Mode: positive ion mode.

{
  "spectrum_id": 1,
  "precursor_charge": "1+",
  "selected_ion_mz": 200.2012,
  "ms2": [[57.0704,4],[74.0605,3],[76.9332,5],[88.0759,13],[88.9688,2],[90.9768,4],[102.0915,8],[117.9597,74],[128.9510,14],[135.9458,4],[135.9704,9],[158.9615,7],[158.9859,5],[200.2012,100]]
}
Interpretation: Ion formula C12H26NO+; adduct and structure open. It comes off at 10.8 min.

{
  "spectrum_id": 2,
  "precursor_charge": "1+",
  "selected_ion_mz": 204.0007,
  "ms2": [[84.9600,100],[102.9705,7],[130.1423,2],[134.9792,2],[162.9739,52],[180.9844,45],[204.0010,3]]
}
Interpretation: Reads as inorganic or metal-containing ion. (p = 0.80). It comes off at 6.8 min.

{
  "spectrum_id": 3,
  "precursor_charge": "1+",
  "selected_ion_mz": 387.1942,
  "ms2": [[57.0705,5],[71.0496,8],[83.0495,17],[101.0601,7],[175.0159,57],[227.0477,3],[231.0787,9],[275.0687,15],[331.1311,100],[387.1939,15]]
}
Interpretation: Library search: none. Candidate ion formulas, none certain: C19H32O6P+ (100% of fragment height). Neutral losses: C4H8 to 331.1311. It comes off at 10.2 min.

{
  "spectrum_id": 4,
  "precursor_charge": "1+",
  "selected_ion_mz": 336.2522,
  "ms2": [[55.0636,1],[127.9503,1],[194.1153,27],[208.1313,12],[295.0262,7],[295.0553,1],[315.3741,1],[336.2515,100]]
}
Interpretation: Ion formula C18H35NNaO3+; adduct and structure open. Likely class: Carboxylic acids and derivatives. A better scan would help confirm this. (p = 0.91). It comes off at 10.2 min.
Chance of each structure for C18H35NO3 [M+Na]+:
  N-palmitoylglycine, CCCCCCCCCCCCCCCC(=O)NCC(=O)O (0.22)
  9-(nonanoylamino)nonanoic Acid, CCCCCCCCC(=O)NCCCCCCCCC(=O)O (0.03)
  none of these (0.75)
Peak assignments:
  194.1153 = C9H17NNaO2+
  208.1313 = C10H19NNaO2+
  336.2515 = precursor

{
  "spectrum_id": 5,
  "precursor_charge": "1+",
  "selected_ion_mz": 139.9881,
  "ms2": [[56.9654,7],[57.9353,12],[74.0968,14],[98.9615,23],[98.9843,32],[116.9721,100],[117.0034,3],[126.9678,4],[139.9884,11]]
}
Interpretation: Reads as inorganic or metal-containing ion. (p = 0.80). It comes off at 10.5 min.

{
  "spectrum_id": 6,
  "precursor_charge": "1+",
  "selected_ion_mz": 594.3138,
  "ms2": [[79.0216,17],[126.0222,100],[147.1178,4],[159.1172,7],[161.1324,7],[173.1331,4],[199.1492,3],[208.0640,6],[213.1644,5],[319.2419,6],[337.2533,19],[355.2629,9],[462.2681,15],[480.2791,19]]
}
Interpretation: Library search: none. No confident formula. It comes off at 8.3 min.

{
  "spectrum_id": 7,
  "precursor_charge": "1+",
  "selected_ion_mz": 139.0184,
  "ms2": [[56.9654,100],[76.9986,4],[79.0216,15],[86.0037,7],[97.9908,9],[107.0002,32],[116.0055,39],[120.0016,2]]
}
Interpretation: Likely calcium adduct ion: CaC4H7N2O+. (p = 0.92). It comes off at 7.2 min.

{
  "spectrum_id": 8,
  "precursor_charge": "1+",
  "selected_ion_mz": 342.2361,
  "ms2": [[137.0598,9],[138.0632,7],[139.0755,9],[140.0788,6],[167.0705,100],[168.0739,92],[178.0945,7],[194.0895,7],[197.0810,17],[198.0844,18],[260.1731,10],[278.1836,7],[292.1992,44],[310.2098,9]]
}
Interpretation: Best ion formula, uncertain: C19H33O5+. What was isolated is the M+1 isotope of that ion. It comes off at 10.5 min.

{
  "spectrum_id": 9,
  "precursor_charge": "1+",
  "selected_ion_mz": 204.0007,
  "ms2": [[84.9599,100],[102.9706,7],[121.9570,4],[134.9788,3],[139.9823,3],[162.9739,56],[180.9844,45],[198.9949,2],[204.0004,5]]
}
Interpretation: Reads as inorganic or metal-containing ion. (p = 0.80). It comes off at 9.8 min.

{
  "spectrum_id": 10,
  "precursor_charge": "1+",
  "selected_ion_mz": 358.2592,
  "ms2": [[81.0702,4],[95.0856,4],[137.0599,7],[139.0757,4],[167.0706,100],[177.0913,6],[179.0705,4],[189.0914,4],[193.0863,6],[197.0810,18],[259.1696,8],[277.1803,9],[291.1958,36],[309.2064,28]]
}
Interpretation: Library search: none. Candidate ion formulas, none certain: C19H36NO5+ (93% of fragment height). If C19H36NO5+: fragments: 309.2064 C18H29O4+, 291.1958 C18H27O3+, 277.1803 C17H25O3+, 259.1696 C17H23O2+, 193.0863 C11H13O3+, 189.0914 C12H13O2+, 179.0705 C10H11O3+, 177.0913 C11H13O2+, 167.0706 C9H11O3+, 139.0757 C8H11O2+, 137.0599 C8H9O2+, 95.0856 C7H11+. It comes off at 10.4 min.

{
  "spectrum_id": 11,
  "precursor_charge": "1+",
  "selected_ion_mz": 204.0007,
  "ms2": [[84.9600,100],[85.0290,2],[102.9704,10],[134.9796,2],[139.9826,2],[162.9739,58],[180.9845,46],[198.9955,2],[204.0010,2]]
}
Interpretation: Reads as inorganic or metal-containing ion. (p = 0.80). It comes off at 8.7 min.

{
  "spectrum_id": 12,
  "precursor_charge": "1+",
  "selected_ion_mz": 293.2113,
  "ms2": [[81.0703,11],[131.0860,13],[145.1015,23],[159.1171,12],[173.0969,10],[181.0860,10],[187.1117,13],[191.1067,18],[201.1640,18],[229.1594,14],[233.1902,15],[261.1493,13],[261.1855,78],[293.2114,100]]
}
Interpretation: Best ion formula, uncertain: C18H29O3+. (p = 0.53). It comes off at 10.8 min.
Peak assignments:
  81.0703 = C6H9+
  131.0860 = C10H11+
  145.1015 = C11H13+
  159.1171 = C12H15+
  181.0860 = C10H13O3+
  191.1067 = C12H15O2+
  201.1640 = C15H21+
  229.1594 = C16H21O+
  233.1902 = C16H25O+
  261.1855 = C17H25O2+
  293.2114 = precursor

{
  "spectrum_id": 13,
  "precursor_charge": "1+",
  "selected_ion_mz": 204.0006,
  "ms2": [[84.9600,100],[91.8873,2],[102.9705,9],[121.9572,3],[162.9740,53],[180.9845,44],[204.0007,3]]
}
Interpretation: Reads as inorganic or metal-containing ion. (p = 0.80). It comes off at 9.2 min.

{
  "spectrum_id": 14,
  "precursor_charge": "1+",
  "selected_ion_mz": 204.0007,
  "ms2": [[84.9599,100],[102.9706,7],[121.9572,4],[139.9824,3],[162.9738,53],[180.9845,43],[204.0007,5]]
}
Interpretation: Reads as inorganic or metal-containing ion. (p = 0.80). It comes off at 10.1 min.

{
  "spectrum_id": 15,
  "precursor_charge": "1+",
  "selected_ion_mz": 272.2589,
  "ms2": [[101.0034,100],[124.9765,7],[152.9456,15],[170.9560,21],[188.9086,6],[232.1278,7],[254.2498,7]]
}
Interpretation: Ion formula C16H34NO2+; adduct and structure open. Much of the strong signal is not assigned to this ion. It comes off at 10.3 min.

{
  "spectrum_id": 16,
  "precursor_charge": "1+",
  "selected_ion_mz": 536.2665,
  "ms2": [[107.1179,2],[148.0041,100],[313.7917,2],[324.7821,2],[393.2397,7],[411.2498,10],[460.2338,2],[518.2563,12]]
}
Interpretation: Tentatively CC(CCC(=O)NCCS(=O)(=O)O)C1CCC2C3C(O)CC4CC(O)CCC4(C)C3CC(=O)C12C or a related isomer (C26H43NO7S, [M+Na]+). Likely class: Steroids and steroid derivatives. (p = 0.63). It comes off at 8.7 min.
Peak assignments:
  518.2563 = C26H41NNaO6S+

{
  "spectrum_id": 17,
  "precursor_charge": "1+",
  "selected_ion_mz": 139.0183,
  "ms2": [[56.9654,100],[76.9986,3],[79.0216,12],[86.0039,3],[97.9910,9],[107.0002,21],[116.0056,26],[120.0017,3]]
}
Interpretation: Likely calcium adduct ion: CaC4H7N2O+. (p = 0.92). It comes off at 8.6 min.

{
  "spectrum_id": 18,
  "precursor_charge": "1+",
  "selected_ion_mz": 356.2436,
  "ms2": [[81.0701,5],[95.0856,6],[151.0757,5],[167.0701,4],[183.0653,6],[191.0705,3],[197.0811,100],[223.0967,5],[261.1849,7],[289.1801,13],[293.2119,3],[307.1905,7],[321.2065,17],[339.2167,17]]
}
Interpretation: Tentatively idebenone, COC1=C(OC)C(=O)C(CCCCCCCCCCO)=C(C)C1=O or a related isomer (C19H30O5, [M+NH4]+). (p = 0.51). It comes off at 10.8 min.
Chance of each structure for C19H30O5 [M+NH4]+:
  idebenone, COC1=C(OC)C(=O)C(CCCCCCCCCCO)=C(C)C1=O (0.51)
  COC1=CC(=O)C(=O)C(CCCCCCCCCCCO)=C1OC (0.10)
  COC1=CC(=O)C(OC)=C(CCCCCCCCCCCO)C1=O (0.06)
  none of these (0.33)
Peak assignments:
  81.0701 = C6H9+
  95.0856 = C7H11+
  151.0757 = C9H11O2+
  167.0701 = C9H11O3+
  183.0653 = C9H11O4+
  197.0811 = C10H13O4+
  261.1849 = C17H25O2+
  289.1801 = C18H25O3+
  307.1905 = C18H27O4+
  321.2065 = C19H29O4+
  339.2167 = C19H31O5+

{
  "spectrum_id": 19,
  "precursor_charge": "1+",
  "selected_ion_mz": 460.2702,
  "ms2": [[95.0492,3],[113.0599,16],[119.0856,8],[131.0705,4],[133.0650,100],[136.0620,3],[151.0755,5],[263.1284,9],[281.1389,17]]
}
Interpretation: Best ion formula, uncertain: C26H38NO6+. (p = 0.84). It comes off at 10.7 min.
Peak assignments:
  113.0599 = C6H9O2+
  119.0856 = C9H11+
  131.0705 = C6H11O3+
  133.0650 = C9H9O+
  151.0755 = C9H11O2+
  263.1284 = C15H19O4+
  281.1389 = C15H21O5+

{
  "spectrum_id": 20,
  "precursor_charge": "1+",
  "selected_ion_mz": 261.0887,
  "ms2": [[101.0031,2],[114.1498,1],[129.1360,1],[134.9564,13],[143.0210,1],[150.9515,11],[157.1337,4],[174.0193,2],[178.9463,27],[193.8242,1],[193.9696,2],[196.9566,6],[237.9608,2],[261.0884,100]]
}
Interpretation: Reads as inorganic or metal-containing ion. (p = 0.80). It comes off at 7.2 min.

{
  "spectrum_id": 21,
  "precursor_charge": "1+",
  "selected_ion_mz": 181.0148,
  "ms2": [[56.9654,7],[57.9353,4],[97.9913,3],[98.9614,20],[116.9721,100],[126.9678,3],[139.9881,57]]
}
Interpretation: Reads as inorganic or metal-containing ion. (p = 0.80). It comes off at 10.4 min.

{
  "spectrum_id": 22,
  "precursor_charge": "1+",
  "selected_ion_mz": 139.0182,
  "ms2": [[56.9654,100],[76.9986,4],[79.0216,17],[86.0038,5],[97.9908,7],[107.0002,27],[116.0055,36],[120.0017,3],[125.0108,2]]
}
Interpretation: Likely calcium adduct ion: CaC4H7N2O+. (p = 0.92). It comes off at 7.7 min.

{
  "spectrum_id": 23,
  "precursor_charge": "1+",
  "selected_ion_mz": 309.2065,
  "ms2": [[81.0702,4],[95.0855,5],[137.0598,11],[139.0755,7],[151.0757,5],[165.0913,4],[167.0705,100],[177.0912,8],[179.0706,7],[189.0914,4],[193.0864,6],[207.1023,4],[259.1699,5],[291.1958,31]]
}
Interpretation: Best ion formula, uncertain: C18H29O4+. (p = 0.89). It comes off at 10.5 min.
Peak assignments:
  81.0702 = C6H9+
  95.0855 = C7H11+
  137.0598 = C8H9O2+
  139.0755 = C8H11O2+
  151.0757 = C9H11O2+
  167.0705 = C9H11O3+
  177.0912 = C11H13O2+
  179.0706 = C10H11O3+
  193.0864 = C11H13O3+
  207.1023 = C12H15O3+
  259.1699 = C17H23O2+
  291.1958 = C18H27O3+

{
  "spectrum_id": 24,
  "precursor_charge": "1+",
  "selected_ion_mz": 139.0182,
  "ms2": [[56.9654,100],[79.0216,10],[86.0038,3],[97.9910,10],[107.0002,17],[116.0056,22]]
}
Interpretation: Likely calcium adduct ion: CaC4H7N2O+. (p = 0.92). It comes off at 10.0 min.

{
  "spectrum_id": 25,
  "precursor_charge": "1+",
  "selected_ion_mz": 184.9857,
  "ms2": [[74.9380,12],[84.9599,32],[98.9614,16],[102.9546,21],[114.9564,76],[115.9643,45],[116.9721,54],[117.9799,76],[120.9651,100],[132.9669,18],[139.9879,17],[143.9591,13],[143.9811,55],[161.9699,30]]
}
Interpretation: Reads as inorganic or metal-containing ion. (p = 0.80). It comes off at 10.8 min.

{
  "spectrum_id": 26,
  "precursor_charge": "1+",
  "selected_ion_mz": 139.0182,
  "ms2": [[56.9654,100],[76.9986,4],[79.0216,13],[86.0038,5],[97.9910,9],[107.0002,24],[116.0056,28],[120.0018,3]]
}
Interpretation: Likely calcium adduct ion: CaC4H7N2O+. (p = 0.92). It comes off at 8.3 min.

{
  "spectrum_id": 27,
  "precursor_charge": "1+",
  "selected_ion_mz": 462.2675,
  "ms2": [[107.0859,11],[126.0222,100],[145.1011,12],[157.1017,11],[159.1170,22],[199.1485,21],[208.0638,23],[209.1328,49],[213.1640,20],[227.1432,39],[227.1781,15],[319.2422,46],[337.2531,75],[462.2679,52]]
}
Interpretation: Best ion formula, uncertain: C26H40NO4S+. Possibly formed in the source. (p = 0.64). It comes off at 9.2 min.
Peak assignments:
  107.0859 = C8H11+
  126.0222 = C2H8NO3S+
  145.1011 = C11H13+
  157.1017 = C12H13+
  159.1170 = C12H15+
  199.1485 = C15H19+
  208.0638 = C7H14NO4S+
  209.1328 = C16H17+
  213.1640 = C16H21+
  227.1432 = C16H19O+
  319.2422 = C24H31+
  337.2531 = C24H33O+
  462.2679 = precursor

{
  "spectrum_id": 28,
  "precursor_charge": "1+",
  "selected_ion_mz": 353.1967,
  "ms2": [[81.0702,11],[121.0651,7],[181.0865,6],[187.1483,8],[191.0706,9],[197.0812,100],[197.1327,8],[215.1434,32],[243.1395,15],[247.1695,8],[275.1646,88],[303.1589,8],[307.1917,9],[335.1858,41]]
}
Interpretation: [M+H]+ of C19H28O6, probably COC1=C(OC)C(=O)C(CCCCCCCCCC(=O)O)=C(C)C1=O. (p = 0.77). It comes off at 10.7 min.
Chance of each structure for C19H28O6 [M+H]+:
  COC1=C(OC)C(=O)C(CCCCCCCCCC(=O)O)=C(C)C1=O (0.77)
  none of these (0.23)
Peak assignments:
  81.0702 = C6H9+
  121.0651 = C8H9O+
  181.0865 = C10H13O3+
  187.1483 = C14H19+
  191.0706 = C11H11O3+
  197.0812 = C10H13O4+ from *CC1=C(C)C(=O)C(OC)=C(OC)C1=O
  215.1434 = C15H19O+
  247.1695 = C16H23O2+
  275.1646 = C17H23O3+
  303.1589 = C18H23O4+
  307.1917 = C18H27O4+
  335.1858 = C19H27O5+

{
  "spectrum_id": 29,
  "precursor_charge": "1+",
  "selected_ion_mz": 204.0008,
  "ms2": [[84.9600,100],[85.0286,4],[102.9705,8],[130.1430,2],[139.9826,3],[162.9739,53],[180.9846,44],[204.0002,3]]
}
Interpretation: Reads as inorganic or metal-containing ion. (p = 0.80). It comes off at 7.2 min.

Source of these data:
Organism or sample type: Mus musculus
Acquired on: Q Exactive
Preparation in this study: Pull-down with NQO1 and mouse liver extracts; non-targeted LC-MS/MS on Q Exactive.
Material: liver extract
Data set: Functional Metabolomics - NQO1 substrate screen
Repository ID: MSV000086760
